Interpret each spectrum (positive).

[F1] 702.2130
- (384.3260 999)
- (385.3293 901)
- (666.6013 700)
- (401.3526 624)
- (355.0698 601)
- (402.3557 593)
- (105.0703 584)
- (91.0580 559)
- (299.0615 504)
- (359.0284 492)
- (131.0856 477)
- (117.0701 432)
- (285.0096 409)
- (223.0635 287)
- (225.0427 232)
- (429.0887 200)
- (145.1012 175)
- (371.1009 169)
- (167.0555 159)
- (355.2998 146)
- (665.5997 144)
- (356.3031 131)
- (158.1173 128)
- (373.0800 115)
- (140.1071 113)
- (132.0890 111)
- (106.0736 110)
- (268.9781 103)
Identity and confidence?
Reads as siloxane background ion. A better scan would help confirm this. RT = 11.9 min

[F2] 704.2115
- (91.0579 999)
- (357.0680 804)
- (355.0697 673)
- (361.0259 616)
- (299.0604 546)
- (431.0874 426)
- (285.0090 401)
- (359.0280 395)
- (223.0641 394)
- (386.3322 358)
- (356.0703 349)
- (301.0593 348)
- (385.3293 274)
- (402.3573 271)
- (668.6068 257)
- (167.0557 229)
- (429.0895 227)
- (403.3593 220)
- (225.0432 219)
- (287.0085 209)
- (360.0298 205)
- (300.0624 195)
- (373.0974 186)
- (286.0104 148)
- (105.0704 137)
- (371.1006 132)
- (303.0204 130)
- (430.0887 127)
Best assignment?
Small ions: 105.0704 C8H9+. RT = 11.9 min

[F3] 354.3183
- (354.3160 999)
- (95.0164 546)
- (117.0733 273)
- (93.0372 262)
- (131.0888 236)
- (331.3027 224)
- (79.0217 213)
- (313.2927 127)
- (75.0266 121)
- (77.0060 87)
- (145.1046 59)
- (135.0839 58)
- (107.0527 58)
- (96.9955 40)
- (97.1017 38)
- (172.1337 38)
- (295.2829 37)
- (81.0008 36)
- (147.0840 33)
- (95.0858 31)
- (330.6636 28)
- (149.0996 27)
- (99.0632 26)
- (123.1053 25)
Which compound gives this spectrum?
Small ions: 97.1017 C7H13+, 95.0858 C7H11+. RT = 11.9 min

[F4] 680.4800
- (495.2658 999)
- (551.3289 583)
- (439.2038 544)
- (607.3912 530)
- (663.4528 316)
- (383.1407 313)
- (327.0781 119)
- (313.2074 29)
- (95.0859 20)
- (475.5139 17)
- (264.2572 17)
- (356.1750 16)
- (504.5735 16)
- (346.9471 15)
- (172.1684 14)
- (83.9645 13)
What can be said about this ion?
[M+NH4]+ of C42H63O4P, probably Tris(2,4-di-tert-butylphenyl)phosphate, CC(C)(C)c1ccc(OP(=O)(Oc2ccc(C(C)(C)C)cc2C(C)(C)C)Oc2ccc(C(C)(C)C)cc2C(C)(C)C)c(C(C)(C)C)c1. RT = 12.0 min.
Assigned peaks: 607.3912: C38H56O4P+ loss of C4H11N | 551.3289: C34H48O4P+ | 495.2658: C30H40O4P+ | 439.2038: C26H32O4P+ | 383.1407: C22H24O4P+ | 327.0781: C18H16O4P+
Chance of each structure for C42H63O4P [M+NH4]+: Tris(2,4-di-tert-butylphenyl)phosphate, CC(C)(C)c1ccc(OP(=O)(Oc2ccc(C(C)(C)C)cc2C(C)(C)C)Oc2ccc(C(C)(C)C)cc2C(C)(C)C)c(C(C)(C)C)c1, p=84% | something else, p=16%

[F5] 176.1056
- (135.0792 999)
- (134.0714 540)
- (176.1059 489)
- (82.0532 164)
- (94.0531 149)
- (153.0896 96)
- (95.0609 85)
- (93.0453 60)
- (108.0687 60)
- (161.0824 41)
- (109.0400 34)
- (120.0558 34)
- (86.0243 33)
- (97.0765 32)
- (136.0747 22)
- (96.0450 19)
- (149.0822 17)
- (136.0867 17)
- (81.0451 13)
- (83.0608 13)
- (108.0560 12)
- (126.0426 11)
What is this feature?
Small ions: 134.0714 C7H8N3+. RT = 12.0 min

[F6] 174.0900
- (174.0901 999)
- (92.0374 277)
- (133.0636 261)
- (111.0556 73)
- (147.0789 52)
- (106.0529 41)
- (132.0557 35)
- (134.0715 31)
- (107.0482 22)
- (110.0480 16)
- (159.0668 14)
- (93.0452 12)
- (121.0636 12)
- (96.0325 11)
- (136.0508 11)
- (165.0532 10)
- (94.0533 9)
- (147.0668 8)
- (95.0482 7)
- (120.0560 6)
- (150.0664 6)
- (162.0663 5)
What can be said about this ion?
Neutral losses: HCN to 147.0789. Small ions: 159.0668 C8H7N4+, 134.0715 C7H8N3+, 132.0557 C7H6N3+. RT = 12.0 min

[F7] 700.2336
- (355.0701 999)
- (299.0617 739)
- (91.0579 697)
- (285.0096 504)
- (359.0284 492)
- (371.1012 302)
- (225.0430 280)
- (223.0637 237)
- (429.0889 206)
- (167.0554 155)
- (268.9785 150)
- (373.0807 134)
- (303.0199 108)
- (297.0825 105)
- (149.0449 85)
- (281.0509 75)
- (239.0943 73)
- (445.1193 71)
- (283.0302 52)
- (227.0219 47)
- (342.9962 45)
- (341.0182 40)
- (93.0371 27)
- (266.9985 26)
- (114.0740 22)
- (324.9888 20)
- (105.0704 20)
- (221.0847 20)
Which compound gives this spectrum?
Reads as siloxane background ion. RT = 12.0 min

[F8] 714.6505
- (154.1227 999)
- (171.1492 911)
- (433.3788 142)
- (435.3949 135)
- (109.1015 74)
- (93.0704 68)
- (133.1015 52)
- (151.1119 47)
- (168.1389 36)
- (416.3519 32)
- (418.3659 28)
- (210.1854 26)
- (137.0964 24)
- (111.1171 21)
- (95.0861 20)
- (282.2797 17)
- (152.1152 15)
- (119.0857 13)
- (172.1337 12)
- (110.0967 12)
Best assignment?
Ranked ion formulas (unconfirmed): C45H84N3O3+ (91% of fragment height). Small ions: 154.1227 C9H16NO+, 133.1015 C10H13+, 109.1015 C8H13+, 93.0704 C7H9+. RT = 12.1 min

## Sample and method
Source given for the study: environmental samples
Acquired on: Q Exactive
Preparation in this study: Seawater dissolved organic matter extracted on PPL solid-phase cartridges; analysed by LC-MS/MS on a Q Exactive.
Extract: PPL solid phase extraction
Setting: coastal survey (MBHUI)
Material: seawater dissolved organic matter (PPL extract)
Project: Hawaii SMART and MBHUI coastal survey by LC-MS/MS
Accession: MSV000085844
